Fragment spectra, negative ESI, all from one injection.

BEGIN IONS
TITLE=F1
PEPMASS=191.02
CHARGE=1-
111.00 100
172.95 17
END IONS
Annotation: Tentative composition C6H7O7-. This scan alone may not settle the call. Retention time: 9.7 min. Energy setting: 35.

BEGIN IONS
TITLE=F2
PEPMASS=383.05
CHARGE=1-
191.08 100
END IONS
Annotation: Ion formula C12H15O14-; adduct and structure open. This ion alone may not settle the call. Retention time: 9.7 min. Energy setting: 35.

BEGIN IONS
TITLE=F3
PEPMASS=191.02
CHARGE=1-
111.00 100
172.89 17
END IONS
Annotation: Ion formula C6H7O7-; adduct and structure open. This scan alone may not settle the call. Retention time: 9.6 min. Energy setting: 35.

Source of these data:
Listed for the study as a whole: Jatropha curcas, blank sample
Mass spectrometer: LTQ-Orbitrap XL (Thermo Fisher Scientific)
Sample metadata: tissue: fruit; dev stage: stage 4; isolate: KDRI2022_SE15_JC0004
Project: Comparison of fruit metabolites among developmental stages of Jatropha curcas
